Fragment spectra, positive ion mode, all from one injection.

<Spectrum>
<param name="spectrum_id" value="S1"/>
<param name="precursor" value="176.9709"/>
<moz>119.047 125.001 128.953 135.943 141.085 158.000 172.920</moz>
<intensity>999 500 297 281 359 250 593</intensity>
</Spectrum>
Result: Ion formula probably CH7O6P2+. A better scan would help confirm this. Much of the strong signal is not assigned to this ion. Eluted at 1.2 min.

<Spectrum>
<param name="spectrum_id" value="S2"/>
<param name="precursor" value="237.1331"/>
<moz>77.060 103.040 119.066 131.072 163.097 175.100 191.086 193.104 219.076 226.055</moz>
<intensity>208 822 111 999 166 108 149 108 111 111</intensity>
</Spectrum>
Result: Ion formula probably C10H21O6+. Much of the strong signal is not assigned to this ion. Eluted at 2.5 min.

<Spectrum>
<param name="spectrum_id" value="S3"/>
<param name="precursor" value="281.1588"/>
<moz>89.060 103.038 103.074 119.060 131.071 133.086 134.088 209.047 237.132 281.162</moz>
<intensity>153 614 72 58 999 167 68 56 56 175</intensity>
<ann>"C4H9O2+" "C4H7O3+" "C5H11O2+" "" "C6H11O3+" "C6H13O3+" "" "" "C10H21O6+ (loss of C2H4O)" "C12H25O7+ (precursor)"</ann>
</Spectrum>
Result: Ion formula probably C12H25O7+. A better scan would help confirm this. (p = 0.87). Eluted at 2.7 min.

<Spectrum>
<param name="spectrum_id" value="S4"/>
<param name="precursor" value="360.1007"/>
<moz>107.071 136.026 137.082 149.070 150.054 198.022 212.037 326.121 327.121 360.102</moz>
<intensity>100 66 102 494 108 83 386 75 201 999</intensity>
<ann>"" "C6H4N2O2+•" "C8H11NO+•" "C8H9N2O+" "C8H8NO2+" "C8H8NO3S+" "C9H10NO3S+" "" "C17H17N3O4+•" "C17H18N3O4S+ (precursor)"</ann>
</Spectrum>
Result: Tentatively Omeprazole sulfide 5-carboxylic acid, COc1ccc2nc(SCc3ncc(C(=O)O)c(OC)c3C)[nH]c2c1 (C17H17N3O4S, [M+H]+). Likely class: Benzimidazoles. (p = 0.52). Eluted at 2.8 min.
Possible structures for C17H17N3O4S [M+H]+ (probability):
  Omeprazole sulfide 5-carboxylic acid, COc1ccc2nc(SCc3ncc(C(=O)O)c(OC)c3C)[nH]c2c1, p=0.52
  COC(=O)c1c[nH]c(CSc2nc3ccc(OC)cc3[nH]2)c(C)c1=O (in silico), p=0.04
  COc1ccc2nc(S(=O)C(=O)c3ncc(C)c(OC)c3C)[nH]c2c1, p=0.04
  something else, p=0.40

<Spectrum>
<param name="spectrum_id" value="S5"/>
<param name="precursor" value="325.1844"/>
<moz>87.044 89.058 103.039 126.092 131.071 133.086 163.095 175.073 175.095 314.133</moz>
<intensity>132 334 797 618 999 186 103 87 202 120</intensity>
<ann>"C4H7O2+" "" "C4H7O3+" "" "C6H11O3+" "C6H13O3+" "" "" "C8H15O4+" ""</ann>
</Spectrum>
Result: Ion C14H29O8+, likely [M+H]+ of C14H28O8; structure open. (p = 0.78). Eluted at 2.9 min.
Possible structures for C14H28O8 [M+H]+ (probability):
  COC(=O)CCOCCOCCOCCOCCOCCO, p=0.31
  formylmethyl hexaethylene glycol, O=CCOCCOCCOCCOCCOCCOCCO, p=0.23
  CCOC(=O)COCCOCCOCCOCCOCCO, p=0.16
  something else, p=0.30

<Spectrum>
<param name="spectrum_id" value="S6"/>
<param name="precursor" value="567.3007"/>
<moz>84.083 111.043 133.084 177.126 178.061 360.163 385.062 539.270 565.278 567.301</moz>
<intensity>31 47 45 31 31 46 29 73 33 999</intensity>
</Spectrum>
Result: Ion formula probably C24H48NaO13+. This ion alone may not settle the call. Eluted at 3.4 min.

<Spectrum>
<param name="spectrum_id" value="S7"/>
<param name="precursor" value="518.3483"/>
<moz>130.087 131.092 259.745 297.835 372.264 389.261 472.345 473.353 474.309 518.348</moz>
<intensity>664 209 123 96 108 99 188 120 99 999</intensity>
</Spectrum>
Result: Ion formula probably C30H48NO6+. A better scan would help confirm this. Eluted at 4.1 min.

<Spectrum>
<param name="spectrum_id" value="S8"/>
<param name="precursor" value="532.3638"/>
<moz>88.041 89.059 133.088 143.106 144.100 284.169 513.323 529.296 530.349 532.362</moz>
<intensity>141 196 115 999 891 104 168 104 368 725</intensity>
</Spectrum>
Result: Low-mass fragments fit 89.059 C4H9O2+. Commonly read as 89.059 (polyethylene glycol unit), though other structures fit. Eluted at 4.3 min.

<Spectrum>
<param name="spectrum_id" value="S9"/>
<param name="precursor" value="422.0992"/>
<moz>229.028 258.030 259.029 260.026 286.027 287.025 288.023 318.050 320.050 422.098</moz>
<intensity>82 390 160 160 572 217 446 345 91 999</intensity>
<ann>"" "C14H9ClNO2+" "" "" "C15H9ClNO3+" "" "" "C13H15ClO7+•" "" "C20H21ClNO7+ (precursor)"</ann>
</Spectrum>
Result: Likely O-Des[2-aminoethyl]-O-carboxymethyl dehydroamlodipine, CCOC(=O)c1c(COCC(=O)O)nc(C)c(C(=O)OC)c1-c1ccccc1Cl (C20H20ClNO7, [M+H]+). Likely class: Benzene and substituted derivatives. (p = 0.82). Eluted at 4.5 min.
Possible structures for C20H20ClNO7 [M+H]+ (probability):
  O-Des[2-aminoethyl]-O-carboxymethyl dehydroamlodipine, CCOC(=O)c1c(COCC(=O)O)nc(C)c(C(=O)OC)c1-c1ccccc1Cl, p=0.82
  something else, p=0.18

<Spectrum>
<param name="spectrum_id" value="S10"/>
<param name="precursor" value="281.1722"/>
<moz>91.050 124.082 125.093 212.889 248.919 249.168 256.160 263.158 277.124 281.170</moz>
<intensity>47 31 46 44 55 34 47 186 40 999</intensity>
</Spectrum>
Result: Ion formula probably C14H26NaO4+. A better scan would help confirm this. Eluted at 4.9 min.

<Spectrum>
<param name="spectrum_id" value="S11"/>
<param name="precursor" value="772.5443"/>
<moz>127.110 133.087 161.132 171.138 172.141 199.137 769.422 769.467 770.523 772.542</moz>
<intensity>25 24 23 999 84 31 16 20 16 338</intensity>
<ann>"" "" "" "C10H19O2+" "" "" "" "" "" "C38H78NO14+ (precursor)"</ann>
</Spectrum>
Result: Tentatively CCCCCCCC(=O)OCCOCCOCCOCCOCCOCCOCCOCCOCCOCCOCCOC(=O)CCCCCCC or a related isomer (C38H74O14, [M+NH4]+). A better scan would help confirm this. (p = 0.52). Eluted at 7.0 min.
Possible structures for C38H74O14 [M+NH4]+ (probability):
  CCCCCCCC(=O)OCCOCCOCCOCCOCCOCCOCCOCCOCCOCCOCCOC(=O)CCCCCCC, p=0.23
  CCCCCCCCCC(=O)OCCOCCOCCOCCOCCOCCOCCOCCOCCOCCOCCOC(=O)CCCCC, p=0.19
  CCCCCCCC(=O)OCCOCCOCCOCCOCCOCCOCCOCCOCCOCCOCCOC(=O)C(CC)CCCC, p=0.11
  CCCCC(CC)C(=O)OCCOCCOCCOCCOCCOCCOCCOCCOCCOCCOCCOC(=O)C(CC)CCCC, p=0.04
  something else, p=0.43

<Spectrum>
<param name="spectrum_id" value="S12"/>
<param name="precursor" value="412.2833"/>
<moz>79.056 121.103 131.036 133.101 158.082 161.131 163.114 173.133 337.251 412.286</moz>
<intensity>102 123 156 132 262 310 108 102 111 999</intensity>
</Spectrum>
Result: Ion formula probably C26H38NO3+. A better scan would help confirm this. Eluted at 8.6 min.

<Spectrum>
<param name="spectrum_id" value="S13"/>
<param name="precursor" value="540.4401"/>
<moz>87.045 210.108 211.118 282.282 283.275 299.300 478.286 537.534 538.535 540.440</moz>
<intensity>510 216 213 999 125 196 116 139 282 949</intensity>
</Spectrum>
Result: Low-mass fragments fit 87.045 C4H7O2+. Eluted at 8.9 min.

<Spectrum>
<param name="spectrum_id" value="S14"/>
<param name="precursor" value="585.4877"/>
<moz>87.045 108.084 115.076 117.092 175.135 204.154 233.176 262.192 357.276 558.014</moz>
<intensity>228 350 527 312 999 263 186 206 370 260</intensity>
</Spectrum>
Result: Ion formula probably C38H65O4+. Much of the strong signal is not assigned to this ion. Eluted at 9.3 min.

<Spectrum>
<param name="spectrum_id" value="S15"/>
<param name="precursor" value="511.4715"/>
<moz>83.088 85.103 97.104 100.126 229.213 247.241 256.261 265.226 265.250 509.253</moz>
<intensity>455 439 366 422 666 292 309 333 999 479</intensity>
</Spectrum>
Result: Ion formula probably C32H63O4+. Much of the strong signal is not assigned to this ion. Eluted at 10.2 min.

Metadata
Organism: Homo sapiens
Mass spectrometer: maXis
Study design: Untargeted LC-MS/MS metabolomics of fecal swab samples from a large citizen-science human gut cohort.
Material: feces
Extract: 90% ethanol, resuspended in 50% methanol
Clinical group: healthy
Dataset: AmericanGut3K dataset
